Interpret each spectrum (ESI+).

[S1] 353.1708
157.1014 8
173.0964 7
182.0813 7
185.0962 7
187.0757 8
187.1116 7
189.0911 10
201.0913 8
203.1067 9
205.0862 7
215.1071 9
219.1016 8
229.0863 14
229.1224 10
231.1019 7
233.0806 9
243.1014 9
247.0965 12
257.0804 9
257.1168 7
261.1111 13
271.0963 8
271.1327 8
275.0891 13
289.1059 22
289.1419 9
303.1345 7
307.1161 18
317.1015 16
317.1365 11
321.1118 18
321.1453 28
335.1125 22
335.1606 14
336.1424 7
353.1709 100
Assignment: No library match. No formula scored well. Neutral losses: H2O to 335.1606, CH4O to 321.1453. Small ions: 157.1014 C12H13+. Observed at 645 s.

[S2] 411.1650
201.0913 28 = C13H13O2+
213.0913 28 = C14H13O2+
215.1065 40 = C14H15O2+
217.0860 33 = C13H13O3+
225.0911 33 = C15H13O2+
227.1071 41 = C15H15O2+
231.1013 37 = C14H15O3+
241.0860 46
243.1017 38 = C15H15O3+
245.0807 29 = C14H13O4+
255.1012 28
259.0971 42 = C15H15O4+
269.0813 37
271.0970 29
273.1122 33 = C16H17O4+
287.0904 41
287.1281 40 = C17H19O4+
297.1122 37 = C18H17O4+
301.1075 36 = C17H17O5+
305.1026 31 = C16H17O6+
315.0859 49 = C17H15O6+ (C3H12O3 lost)
315.1213 38
319.1180 38 = C17H19O6+ (C3H8O3 lost)
329.1021 47 = C18H17O6+ (C2H10O3 lost)
329.1363 41
333.0945 50
347.1112 77
347.1489 31 = C19H23O6+ (CH2O2 + H2O lost)
361.0941 33
365.1208 56
375.1055 56
375.1431 55 = C20H23O7+ (2 H2O lost)
379.1071 48
379.1494 60
393.1172 100
393.1655 77
Assignment: Ion formula probably C20H27O9+. This spectrum alone may not be enough to confirm it. Observed at 645 s.

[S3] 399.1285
187.0759 34 = C12H11O2+
201.0911 36 = C13H13O2+
213.0911 33 = C14H13O2+
215.1069 28 = C14H15O2+
216.0311 47
217.0860 28 = C13H13O3+
229.0860 42 = C14H13O3+
231.1023 30 = C14H15O3+
233.0813 28 = C13H13O4+
242.1177 100
243.1020 33 = C15H15O3+
245.1180 28 = C15H17O3+
247.0966 30 = C14H15O4+
257.0812 36 = C15H13O4+
257.1179 27 = C16H17O3+
259.0968 27 = C15H15O4+
261.0759 28 = C14H13O5+
261.1122 29 = C15H17O4+
271.0964 27 = C16H15O4+
275.0912 59 = C15H15O5+
289.1068 49 = C16H17O5+
303.0861 47 = C16H15O6+ (C2H8O4 lost)
303.1225 40 = C17H19O5+ (CH4O5 lost)
307.1162 40
317.1013 48 = C17H17O6+ (CH6O4 lost)
317.1385 27
321.0952 64
331.0807 31 = C17H15O7+ (CH8O3 lost)
335.1113 76
349.0915 37 = C17H17O8+ (CH6O2 lost)
353.1211 48
363.1063 61
363.1433 47
367.1497 34
381.1175 67 = C18H21O9+ (H2O lost)
399.1263 40 = precursor
Assignment: C18H23O10+; most likely C18H22O10 as [M+H]+. No structure assigned. Observed at 632 s.

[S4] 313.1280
119.0855 35 = C9H11+
123.0803 29 = C8H11O+
125.0597 30 = C7H9O2+
147.0804 33 = C10H11O+
161.0598 29 = C10H9O2+
161.0965 43 = C11H13O+
163.0753 33 = C10H11O2+
165.0909 33 = C10H13O2+
175.0751 40 = C11H11O2+
179.0704 36 = C10H11O3+
189.0907 63 = C12H13O2+
191.0702 33 = C11H11O3+
191.1065 29 = C12H15O2+
192.1019 31
193.0863 44 = C11H13O3+
203.0701 36 = C12H11O3+
203.1069 42 = C13H15O2+
205.0863 30 = C12H13O3+
207.0659 39 = C11H11O4+
207.1021 53 = C12H15O3+
217.0857 64 = C13H13O3+ (C2H8O4 lost)
221.0807 49 = C12H13O4+ (C3H8O3 lost)
221.1169 45 = C13H17O3+ (C2H4O4 lost)
231.1021 43 = C14H15O3+ (CH6O4 lost)
235.0965 61 = C13H15O4+ (C2H6O3 lost)
249.0754 37 = C13H13O5+ (C2H8O2 lost)
249.1127 89 = C14H17O4+ (CH2O2 + H2O lost)
263.0903 52
267.0857 36 = C13H15O6+ (C2H6O lost)
267.1223 42 = C14H19O5+ (CH2O2 lost)
277.0732 59
277.1065 57 = C15H17O5+ (2 H2O lost)
281.1158 40
295.0816 77
295.1148 100
296.1121 55
Assignment: C15H21O7+; most likely C15H20O7 as [M+H]+. No structure assigned. Observed at 628 s.

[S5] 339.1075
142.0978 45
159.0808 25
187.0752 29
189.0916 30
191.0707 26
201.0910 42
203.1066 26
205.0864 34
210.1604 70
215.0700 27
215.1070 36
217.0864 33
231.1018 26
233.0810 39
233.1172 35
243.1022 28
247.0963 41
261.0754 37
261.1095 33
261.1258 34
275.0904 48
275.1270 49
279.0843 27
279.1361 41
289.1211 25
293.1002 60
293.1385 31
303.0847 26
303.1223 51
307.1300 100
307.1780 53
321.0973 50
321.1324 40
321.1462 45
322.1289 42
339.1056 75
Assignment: Ion formula C16H19O8+; adduct and structure open. May be an in-source fragment. Observed at 643 s.

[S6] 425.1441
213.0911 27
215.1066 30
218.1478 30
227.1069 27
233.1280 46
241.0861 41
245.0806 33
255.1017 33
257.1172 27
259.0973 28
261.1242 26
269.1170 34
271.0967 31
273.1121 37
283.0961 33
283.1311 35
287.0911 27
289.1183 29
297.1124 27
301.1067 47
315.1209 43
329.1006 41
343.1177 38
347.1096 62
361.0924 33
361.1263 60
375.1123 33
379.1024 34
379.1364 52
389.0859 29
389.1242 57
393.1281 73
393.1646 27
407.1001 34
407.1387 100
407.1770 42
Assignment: C20H25O10+; most likely C20H24O10 as [M+H]+. No structure assigned. Observed at 637 s.

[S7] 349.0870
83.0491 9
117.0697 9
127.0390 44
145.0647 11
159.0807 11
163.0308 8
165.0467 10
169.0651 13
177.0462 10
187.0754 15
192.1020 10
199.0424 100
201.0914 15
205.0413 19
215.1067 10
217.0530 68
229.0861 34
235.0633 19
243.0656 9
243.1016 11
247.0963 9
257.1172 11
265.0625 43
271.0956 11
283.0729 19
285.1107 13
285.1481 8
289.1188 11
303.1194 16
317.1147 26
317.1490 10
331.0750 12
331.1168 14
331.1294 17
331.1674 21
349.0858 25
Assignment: Probably not a sample metabolite as such: calcium adduct ion, CaC12H23NO6S+. Observed at 633 s.

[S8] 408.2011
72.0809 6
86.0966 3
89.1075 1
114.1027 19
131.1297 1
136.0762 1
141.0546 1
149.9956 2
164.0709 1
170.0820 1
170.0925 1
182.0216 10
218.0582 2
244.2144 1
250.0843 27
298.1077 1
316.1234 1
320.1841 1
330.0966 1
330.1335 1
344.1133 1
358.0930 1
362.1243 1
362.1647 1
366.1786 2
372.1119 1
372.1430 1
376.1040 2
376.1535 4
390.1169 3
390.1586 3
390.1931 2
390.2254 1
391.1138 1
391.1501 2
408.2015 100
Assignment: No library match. No formula scored well. Small ions: 114.1027 C5H12N3+, 86.0966 C5H12N+, 72.0809 C4H10N+. Observed at 634 s.

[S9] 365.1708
157.1012 3 = C12H13+
179.1181 5 = C10H15N2O+
180.1258 3 = C10H16N2O+•
185.0962 3 = C13H13O+
189.0915 3 = C12H13O2+
197.0966 3 = C14H13O+
199.0757 3 = C13H11O2+
201.0911 3 = C13H13O2+
213.0913 4 = C14H13O2+
215.1072 4 = C14H15O2+
217.0867 4 = C13H13O3+
227.0708 3
227.1068 3 = C15H15O2+
231.1021 4 = C14H15O3+
241.0857 3 = C15H13O3+
245.1177 3 = C15H17O3+
255.1014 5 = C16H15O3+
259.0960 6 = C15H15O4+
273.1115 6 = C16H17O4+ (C2H8N2O2 lost)
283.0969 3 = C17H15O4+ (CH10N2O2 lost)
283.1331 3
287.0894 5
301.1049 6
301.1422 4
305.1142 4 = C15H17N2O5+ (C3H8O lost)
305.1514 4
319.1146 8
329.1010 5
329.1361 4
333.1115 9
333.1454 11 = C17H21N2O5+ (CH4O lost)
347.1134 8
347.1234 6
347.1599 10 = C18H23N2O5+ (H2O lost)
348.1077 3
365.1711 100 = precursor
Assignment: Ion formula probably C18H25N2O6+. Another ion of the same compound would help confirm this. Observed at 641 s.

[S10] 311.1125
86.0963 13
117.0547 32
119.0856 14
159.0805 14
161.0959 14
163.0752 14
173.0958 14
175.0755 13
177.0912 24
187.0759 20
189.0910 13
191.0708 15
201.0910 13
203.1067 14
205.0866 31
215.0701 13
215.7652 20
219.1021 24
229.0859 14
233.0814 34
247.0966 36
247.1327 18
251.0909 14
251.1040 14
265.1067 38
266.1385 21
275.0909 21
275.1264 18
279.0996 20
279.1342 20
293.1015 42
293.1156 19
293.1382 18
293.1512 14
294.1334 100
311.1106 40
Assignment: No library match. No formula scored well. Neutral losses: H2O to 293.1015, 2 H2O to 275.0909, CH2O2 to 265.1067, CH2O2 + H2O to 247.0966. Small ions: 173.0958 C12H13O+, 161.0959 C11H13O+, 119.0856 C9H11+, 117.0547 C5H9O3+, 86.0963 C5H12N+. Observed at 635 s.

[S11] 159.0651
55.0546 12 = C4H7+
57.0338 40 = C3H5O+
57.0702 13 = C4H9+
67.0543 16 = C5H7+ (C2H4O4 lost)
69.0700 17 = C5H9+ (C2H2O4 lost)
71.0492 49 = C4H7O+ (C3H4O3 lost)
71.0857 14 = C5H11+ (C2O4 lost)
79.0543 7 = C6H7+ (CH4O4 lost)
81.0335 7 = C5H5O+ (C2H6O3 lost)
81.0700 41 = C6H9+ (CH2O4 lost)
83.0492 7 = C5H7O+ (C2H4O3 lost)
85.0285 27 = C4H5O2+ (C3H6O2 lost)
85.0648 18 = C5H9O+ (C2H2O3 lost)
89.0598 33 = C4H9O2+ (C3H2O2 lost)
95.0492 15 = C6H7O+ (CH2O2 + H2O lost)
95.0856 89
97.0649 15 = C6H9O+ (CH2O3 lost)
97.1013 8
99.0441 78 = C5H7O2+ (C2H4O2 lost)
99.0805 24
101.0598 7 = C5H9O2+ (C2H2O2 lost)
103.0754 27 = C5H11O2+ (C2O2 lost)
109.0285 8 = C6H5O2+ (CH6O2 lost)
111.0441 26 = C6H7O2+ (CH4O2 lost)
113.0598 64 = C6H9O2+ (CH2O2 lost)
113.0962 43
117.0547 20 = C5H9O3+ (C2H2O lost)
117.0699 11
123.0805 26
123.1168 9
127.0391 37 = C6H7O3+ (CH4O lost)
131.0856 27
141.0548 23 = C7H9O3+ (H2O lost)
141.0911 54
141.1274 8
159.0652 100 = precursor
Assignment: Ion formula C7H11O4+; adduct and structure open. Observed at 633 s.

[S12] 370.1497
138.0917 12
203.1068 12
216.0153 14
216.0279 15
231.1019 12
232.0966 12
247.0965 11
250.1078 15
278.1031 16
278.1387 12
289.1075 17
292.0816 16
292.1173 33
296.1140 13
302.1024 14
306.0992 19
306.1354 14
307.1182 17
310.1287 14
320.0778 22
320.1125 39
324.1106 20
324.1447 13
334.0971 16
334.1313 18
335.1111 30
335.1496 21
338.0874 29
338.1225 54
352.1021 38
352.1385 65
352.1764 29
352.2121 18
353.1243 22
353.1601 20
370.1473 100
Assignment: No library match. No formula scored well. Neutral losses: NH3 to 353.1243, H2O to 352.1385, CH2O2 to 324.1447, C2H4O2 to 310.1287. Small ions: 138.0917 C8H12NO+. Observed at 645 s.

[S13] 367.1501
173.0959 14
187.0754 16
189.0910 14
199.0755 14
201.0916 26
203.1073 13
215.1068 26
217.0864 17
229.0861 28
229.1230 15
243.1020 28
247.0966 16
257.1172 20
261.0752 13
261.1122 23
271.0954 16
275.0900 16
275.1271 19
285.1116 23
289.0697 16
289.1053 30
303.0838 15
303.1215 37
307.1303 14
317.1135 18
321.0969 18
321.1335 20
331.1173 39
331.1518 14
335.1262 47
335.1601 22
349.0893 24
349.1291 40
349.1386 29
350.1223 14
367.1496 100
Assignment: Ion formula probably C17H23N2O7+. Another ion of the same compound would help confirm this. Observed at 656 s.

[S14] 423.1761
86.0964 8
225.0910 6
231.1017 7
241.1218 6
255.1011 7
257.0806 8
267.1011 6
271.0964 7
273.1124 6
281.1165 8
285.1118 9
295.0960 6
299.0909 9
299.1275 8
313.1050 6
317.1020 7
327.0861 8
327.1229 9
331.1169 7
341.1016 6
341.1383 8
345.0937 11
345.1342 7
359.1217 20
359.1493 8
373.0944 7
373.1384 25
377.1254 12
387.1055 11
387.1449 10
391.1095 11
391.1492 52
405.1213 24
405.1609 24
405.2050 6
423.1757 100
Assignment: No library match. No formula scored well. Neutral losses: CH4O to 391.1492. Small ions: 86.0964 C5H12N+. Possible markers: 86.0964 (leucine or isoleucine immonium). Observed at 659 s.

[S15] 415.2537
87.0441 8 = C4H7O2+
89.0598 100 = C4H9O2+
133.0861 86 = C6H13O3+
177.1124 33 = C8H17O4+
201.0910 11 = C13H13O2+
203.1068 7 = C13H15O2+
213.0909 8 = C14H13O2+
215.8518 9
217.0858 10 = C13H13O3+
229.0860 8
231.1011 8
245.1172 9
249.0753 7
259.0963 11
272.0581 7
273.0756 7
273.1120 10
277.1072 7
291.0856 11
301.1070 7
305.1015 7
319.0803 9
319.1172 8
323.1123 8
333.0960 7
333.1322 9
337.0910 11
337.1282 8
347.1131 7
351.1065 8
365.0858 9
379.1011 8
379.1381 10
383.0949 9
397.1096 8
415.2558 14 = precursor
Assignment: Likely Nonaethylene glycol, OCCOCCOCCOCCOCCOCCOCCOCCOCCO (C18H38O10, [M+H]+). Observed at 651 s.
Ranked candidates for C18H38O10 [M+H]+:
80% Nonaethylene glycol, OCCOCCOCCOCCOCCOCCOCCOCCOCCO
20% none of these

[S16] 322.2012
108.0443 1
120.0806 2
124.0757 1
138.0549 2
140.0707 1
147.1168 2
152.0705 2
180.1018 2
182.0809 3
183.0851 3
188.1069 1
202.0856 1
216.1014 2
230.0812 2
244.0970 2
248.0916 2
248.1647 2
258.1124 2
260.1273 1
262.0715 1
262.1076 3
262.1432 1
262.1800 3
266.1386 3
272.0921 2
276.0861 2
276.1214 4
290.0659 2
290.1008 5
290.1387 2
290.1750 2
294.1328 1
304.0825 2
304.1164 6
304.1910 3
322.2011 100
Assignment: Ion formula probably C18H28NO4+. Observed at 639 s.

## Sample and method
Source given for the study: environmental samples
Run details: extract: PPL solid-phase extraction; method: laboratory 24; material: algae extract 45% in marine DOM
Title: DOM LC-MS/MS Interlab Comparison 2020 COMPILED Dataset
